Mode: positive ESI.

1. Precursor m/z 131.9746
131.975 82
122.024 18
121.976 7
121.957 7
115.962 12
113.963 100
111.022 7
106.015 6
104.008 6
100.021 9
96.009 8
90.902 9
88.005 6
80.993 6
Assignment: Likely iron adduct ion: FeC2H6NO2+. This scan alone may not settle the call. Elutes at 14.8 min.

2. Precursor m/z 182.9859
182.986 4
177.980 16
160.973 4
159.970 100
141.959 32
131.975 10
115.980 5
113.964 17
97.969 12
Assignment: Reads as inorganic or metal-containing ion. Elutes at 14.8 min.

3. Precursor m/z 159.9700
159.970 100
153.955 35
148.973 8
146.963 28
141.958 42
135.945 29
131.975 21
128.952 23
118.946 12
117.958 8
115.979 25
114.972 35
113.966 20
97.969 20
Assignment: Reads as inorganic or metal-containing ion. Elutes at 14.8 min.

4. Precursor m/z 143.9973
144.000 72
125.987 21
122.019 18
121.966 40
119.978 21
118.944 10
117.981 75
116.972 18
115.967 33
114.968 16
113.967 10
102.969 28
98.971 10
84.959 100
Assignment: Reads as inorganic or metal-containing ion. Elutes at 14.7 min.

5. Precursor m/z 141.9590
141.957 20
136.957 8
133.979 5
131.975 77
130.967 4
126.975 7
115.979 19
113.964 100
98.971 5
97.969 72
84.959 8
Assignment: Reads as inorganic or metal-containing ion. Elutes at 14.9 min.

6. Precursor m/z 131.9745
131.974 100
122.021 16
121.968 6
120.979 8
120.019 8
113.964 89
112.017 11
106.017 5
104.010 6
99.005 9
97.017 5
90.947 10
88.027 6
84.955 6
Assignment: Reads as inorganic or metal-containing ion. Elutes at 14.8 min.

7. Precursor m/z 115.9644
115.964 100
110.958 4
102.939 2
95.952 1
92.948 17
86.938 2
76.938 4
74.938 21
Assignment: Reads as inorganic or metal-containing ion. Elutes at 14.7 min.

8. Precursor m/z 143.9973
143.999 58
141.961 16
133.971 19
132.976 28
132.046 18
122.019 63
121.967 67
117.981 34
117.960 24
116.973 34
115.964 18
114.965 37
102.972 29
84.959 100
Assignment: Reads as inorganic or metal-containing ion. This scan alone may not settle the call. Elutes at 14.8 min.

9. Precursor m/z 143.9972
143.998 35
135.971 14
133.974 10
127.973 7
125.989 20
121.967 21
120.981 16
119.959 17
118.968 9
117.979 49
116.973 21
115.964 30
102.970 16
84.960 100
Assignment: Reads as inorganic or metal-containing ion. Elutes at 14.7 min.

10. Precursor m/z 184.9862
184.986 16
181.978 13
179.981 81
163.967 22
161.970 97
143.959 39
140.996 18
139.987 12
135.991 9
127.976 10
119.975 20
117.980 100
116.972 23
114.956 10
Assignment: Reads as inorganic or metal-containing ion. Elutes at 14.7 min.

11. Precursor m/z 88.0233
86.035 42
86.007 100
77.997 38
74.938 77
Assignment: Tentative composition C3H6NS+. Elutes at 14.7 min.

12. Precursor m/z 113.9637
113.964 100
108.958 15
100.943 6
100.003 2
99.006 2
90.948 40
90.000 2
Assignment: Reads as inorganic or metal-containing ion. Elutes at 14.8 min.

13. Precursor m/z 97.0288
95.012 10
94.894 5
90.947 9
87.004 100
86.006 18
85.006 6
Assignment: Tentative composition C5H5O2+. This scan alone may not settle the call. Some main peaks are unassigned, so the spectrum may be mixed. Elutes at 14.8 min.

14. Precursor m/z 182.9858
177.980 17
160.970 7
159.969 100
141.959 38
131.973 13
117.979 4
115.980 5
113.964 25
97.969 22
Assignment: Reads as inorganic or metal-containing ion. Elutes at 14.8 min.

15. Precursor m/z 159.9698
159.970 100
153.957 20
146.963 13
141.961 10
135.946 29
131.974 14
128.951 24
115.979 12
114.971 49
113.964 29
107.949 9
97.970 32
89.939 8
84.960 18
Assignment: Reads as inorganic or metal-containing ion. This scan alone may not settle the call. Elutes at 14.8 min.

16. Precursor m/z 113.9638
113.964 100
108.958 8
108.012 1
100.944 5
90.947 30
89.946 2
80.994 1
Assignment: Reads as inorganic or metal-containing ion. Elutes at 14.8 min.

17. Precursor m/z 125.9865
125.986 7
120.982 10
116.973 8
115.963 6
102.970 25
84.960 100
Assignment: Likely calcium adduct ion: CaC3H4NO2+. Elutes at 14.7 min.

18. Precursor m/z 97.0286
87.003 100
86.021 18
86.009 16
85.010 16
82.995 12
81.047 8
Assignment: Tentative composition C5H5O2+. This scan alone may not settle the call. Some main peaks are unassigned, so the spectrum may be mixed. Elutes at 14.7 min.

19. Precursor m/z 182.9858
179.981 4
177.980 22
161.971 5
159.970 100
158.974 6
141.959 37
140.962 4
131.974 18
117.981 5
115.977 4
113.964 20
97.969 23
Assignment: Reads as inorganic or metal-containing ion. Elutes at 14.7 min.

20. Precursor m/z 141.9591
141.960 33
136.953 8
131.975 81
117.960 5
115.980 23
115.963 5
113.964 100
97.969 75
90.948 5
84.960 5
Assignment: Reads as inorganic or metal-containing ion. Elutes at 14.8 min.

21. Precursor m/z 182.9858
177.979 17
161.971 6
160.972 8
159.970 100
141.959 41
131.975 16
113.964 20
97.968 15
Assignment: Reads as inorganic or metal-containing ion. Elutes at 14.8 min.

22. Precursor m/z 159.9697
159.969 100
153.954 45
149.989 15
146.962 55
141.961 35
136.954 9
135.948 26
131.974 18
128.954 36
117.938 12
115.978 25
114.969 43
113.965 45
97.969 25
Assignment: Reads as inorganic or metal-containing ion. Elutes at 14.8 min.

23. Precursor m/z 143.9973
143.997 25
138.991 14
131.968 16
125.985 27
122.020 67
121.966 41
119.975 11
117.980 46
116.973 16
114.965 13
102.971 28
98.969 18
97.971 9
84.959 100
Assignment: Reads as inorganic or metal-containing ion. Elutes at 14.7 min.

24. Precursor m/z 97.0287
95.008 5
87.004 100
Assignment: Tentative composition C5H5O2+. This scan alone may not settle the call. Some main peaks are unassigned, so the spectrum may be mixed. Elutes at 14.8 min.

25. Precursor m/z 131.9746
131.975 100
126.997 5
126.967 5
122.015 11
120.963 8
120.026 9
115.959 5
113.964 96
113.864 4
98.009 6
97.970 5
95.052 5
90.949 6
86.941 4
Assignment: Reads as inorganic or metal-containing ion. Elutes at 14.8 min.

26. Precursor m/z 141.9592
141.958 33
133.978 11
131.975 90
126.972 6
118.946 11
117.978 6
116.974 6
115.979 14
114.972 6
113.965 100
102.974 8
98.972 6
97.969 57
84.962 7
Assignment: Reads as inorganic or metal-containing ion. Elutes at 14.8 min.

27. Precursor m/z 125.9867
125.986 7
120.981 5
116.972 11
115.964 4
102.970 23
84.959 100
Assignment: Likely calcium adduct ion: CaC3H4NO2+. Elutes at 14.7 min.

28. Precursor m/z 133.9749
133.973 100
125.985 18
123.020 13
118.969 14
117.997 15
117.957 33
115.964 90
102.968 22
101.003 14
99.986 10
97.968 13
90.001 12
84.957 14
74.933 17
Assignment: Reads as inorganic or metal-containing ion. This scan alone may not settle the call. Elutes at 14.7 min.

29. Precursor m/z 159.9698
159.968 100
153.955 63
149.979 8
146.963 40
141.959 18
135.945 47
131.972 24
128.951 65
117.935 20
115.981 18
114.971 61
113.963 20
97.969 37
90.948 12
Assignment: Reads as inorganic or metal-containing ion. Elutes at 14.8 min.

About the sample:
Organism or sample type: Citrus sinensis
Mass spectrometer: maXis 4G
Study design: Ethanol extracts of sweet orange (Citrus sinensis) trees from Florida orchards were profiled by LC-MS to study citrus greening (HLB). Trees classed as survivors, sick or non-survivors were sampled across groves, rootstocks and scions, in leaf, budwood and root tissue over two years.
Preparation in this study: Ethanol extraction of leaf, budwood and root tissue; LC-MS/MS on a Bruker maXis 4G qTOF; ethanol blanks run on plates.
This injection: setting: orchard grove; genotype: rootstock Swingle; disease rating: 1; strain: Hamlin scion; extract: ethanol; material: Leaf
Data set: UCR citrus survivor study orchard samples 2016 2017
Keywords: citrus, HLB, greening, leaf, orange, orchard
